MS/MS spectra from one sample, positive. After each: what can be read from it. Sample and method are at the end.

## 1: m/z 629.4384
mz[59.0265] = 22
mz[98.9841] = 93
mz[152.8546] = 25
mz[196.9004] = 23
mz[299.1974] = 24 "C18H28NaO2+"
mz[317.2083] = 406 "C18H30NaO3+"
mz[320.8629] = 25
mz[333.2041] = 34 "C18H30NaO4+"
mz[335.2190] = 289 "C18H32NaO4+"
mz[351.2142] = 98 "C18H32NaO5+"
mz[351.2547] = 24
mz[372.3037] = 25
mz[568.9290] = 22
mz[611.4308] = 52
mz[629.4382] = 999 "C36H62NaO7+ (precursor)"
ID: Likely formula C36H62O7 ([M+Na]+, ion C36H62NaO7+). Likely class: Fatty Acyls. Confidence 0.84. Retention 7.8 min.

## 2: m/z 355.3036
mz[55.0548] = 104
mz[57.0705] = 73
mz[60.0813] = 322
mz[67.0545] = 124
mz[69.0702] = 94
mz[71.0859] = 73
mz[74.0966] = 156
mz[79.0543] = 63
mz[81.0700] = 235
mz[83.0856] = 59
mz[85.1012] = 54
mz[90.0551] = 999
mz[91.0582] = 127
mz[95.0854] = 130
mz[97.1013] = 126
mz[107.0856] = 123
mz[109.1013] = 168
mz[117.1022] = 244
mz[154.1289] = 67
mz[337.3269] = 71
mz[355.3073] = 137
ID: Tentative composition C21H40NO3+. The selected precursor is its M+1 isotope peak. Confidence 0.77. Retention 7.8 min.

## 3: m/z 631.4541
mz[195.0990] = 55 "C9H16NaO3+"
mz[317.2085] = 34 "C18H30NaO3+"
mz[319.2238] = 46 "C18H32NaO3+"
mz[335.2196] = 128 "C18H32NaO4+"
mz[351.2162] = 19
mz[353.2299] = 608 "C18H34NaO5+"
mz[613.4444] = 79 "C36H62NaO6+ (H2O lost)"
mz[631.4539] = 999 "C36H64NaO7+ (precursor)"
ID: Likely formula C36H64O7 ([M+Na]+, ion C36H64NaO7+). Confidence 0.71. Retention 7.8 min.

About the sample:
Source given for the study: environmental samples
Mass spectrometer: Q Exactive
Sample: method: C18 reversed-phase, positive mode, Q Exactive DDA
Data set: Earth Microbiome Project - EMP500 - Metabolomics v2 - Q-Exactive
